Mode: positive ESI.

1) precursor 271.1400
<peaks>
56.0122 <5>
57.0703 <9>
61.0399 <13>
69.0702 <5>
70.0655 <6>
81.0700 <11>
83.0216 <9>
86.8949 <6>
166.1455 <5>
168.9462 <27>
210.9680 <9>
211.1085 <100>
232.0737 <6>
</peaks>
Fragments with one fitting formula: 81.0700 C6H9+, 70.0655 C4H8N+, 69.0702 C5H9+, 57.0703 C4H9+. Ranked ion formulas (unconfirmed): C11H19N4O4+, score 0.40. RT 11 s.

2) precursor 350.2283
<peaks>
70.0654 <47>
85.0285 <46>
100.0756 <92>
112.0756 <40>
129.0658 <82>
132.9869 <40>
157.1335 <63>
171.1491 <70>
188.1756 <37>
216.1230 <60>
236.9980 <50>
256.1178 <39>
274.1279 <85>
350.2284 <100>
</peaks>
Likely formula C15H31N3O6 ([M+H]+, ion C15H32N3O6+). RT 19 s.
Peaks: 70.0654 C4H8N+; 85.0285 C4H5O2+; 100.0756 C5H10NO+; 112.0756 C6H10NO+; 129.0658 C5H9N2O2+; 157.1335 C8H17N2O+; 171.1491 C9H19N2O+; 188.1756 C9H22N3O+; 216.1230 C10H18NO4+; 350.2284 precursor

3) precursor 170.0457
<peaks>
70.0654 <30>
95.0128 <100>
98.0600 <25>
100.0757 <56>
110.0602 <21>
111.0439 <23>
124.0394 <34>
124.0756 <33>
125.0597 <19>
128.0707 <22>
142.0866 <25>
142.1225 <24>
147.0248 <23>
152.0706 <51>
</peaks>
Likely N-(2-furoyl)glycine, O=C(O)CNC(=O)c1ccco1 or a close isomer (C7H7NO4, [M+H]+). RT 12 s.

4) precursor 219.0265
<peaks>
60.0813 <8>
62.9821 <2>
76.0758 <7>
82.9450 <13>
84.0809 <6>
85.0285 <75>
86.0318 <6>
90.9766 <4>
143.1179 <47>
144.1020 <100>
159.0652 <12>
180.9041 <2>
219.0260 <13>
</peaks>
Fragments with one fitting formula: 85.0285 C4H5O2+. Possible markers: 85.0285 (the acylcarnitine marker). RT 17 s.

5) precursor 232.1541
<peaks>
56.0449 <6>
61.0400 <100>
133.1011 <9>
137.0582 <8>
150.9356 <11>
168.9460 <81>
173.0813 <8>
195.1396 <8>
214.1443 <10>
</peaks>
Ion formula probably C11H22NO4+. This spectrum alone may not be enough to confirm it. Much of the strong signal is not assigned to this ion. RT 12 s.

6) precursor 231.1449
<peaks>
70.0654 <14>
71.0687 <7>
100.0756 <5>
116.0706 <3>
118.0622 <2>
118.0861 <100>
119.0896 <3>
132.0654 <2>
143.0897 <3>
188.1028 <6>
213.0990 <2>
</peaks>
Likely formula C9H19N4O3 ([M]+, ion C9H19N4O3+). Likely class: Carboxylic acids and derivatives. RT 19 s.
Peaks: 70.0654 C4H8N+; 100.0756 C5H10NO+; 118.0861 C5H12NO2+; 188.1028 C7H14N3O3+ (C2H5N lost)
Structure candidates for C9H19N4O3 [M]+, most likely first: 16% C[N+](C)(C)CC(=O)OCCOCCN=[N+]=[N-] (in silico); 84% none of these

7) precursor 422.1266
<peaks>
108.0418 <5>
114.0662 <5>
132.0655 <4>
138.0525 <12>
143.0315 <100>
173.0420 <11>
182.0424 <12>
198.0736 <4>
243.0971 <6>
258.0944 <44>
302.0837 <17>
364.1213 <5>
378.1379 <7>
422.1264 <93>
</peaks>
Ranked ion formulas (unconfirmed): C14H25NNaO12+, score 0.40. RT 20 s.

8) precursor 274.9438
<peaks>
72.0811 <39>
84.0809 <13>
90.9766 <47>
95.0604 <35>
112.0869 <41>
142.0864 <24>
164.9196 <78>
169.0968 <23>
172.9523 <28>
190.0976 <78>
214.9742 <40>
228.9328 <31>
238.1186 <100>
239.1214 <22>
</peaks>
Fragments with one fitting formula: 72.0811 C4H10N+. RT 14 s.

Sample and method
Source: Homo sapiens
MS platform: Q Exactive
Sample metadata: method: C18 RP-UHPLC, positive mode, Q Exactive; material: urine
Project: IIN - Seed Urine Data
